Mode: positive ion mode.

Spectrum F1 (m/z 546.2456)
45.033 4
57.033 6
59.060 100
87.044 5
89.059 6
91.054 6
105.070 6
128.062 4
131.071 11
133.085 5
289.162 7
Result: Small ions: 131.071 C6H11O3+, 105.070 C8H9+, 91.054 C7H7+, 89.059 C4H9O2+, 87.044 C4H7O2+, 59.060 C2H7N2+. Retention 7.8 min.

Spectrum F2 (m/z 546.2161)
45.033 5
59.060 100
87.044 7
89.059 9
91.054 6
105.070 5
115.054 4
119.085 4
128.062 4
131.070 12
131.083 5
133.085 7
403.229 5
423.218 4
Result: Tentative composition C24H36NO13+. The call may need more than this one scan. Much of the strong signal is not assigned to this ion. Retention 7.8 min.

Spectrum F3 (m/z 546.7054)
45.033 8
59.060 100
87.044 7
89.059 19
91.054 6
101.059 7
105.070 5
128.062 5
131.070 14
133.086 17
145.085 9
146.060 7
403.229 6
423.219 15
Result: Small ions: 146.060 C9H8NO+, 131.070 C6H11O3+, 105.070 C8H9+, 101.059 C5H9O2+, 91.054 C7H7+, 89.059 C4H9O2+, 87.044 C4H7O2+, 59.060 C2H7N2+. Often a marker: 89.059 (polyethylene glycol unit); isomers are possible. Retention 7.9 min.

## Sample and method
Organism listed for the study: Water
Study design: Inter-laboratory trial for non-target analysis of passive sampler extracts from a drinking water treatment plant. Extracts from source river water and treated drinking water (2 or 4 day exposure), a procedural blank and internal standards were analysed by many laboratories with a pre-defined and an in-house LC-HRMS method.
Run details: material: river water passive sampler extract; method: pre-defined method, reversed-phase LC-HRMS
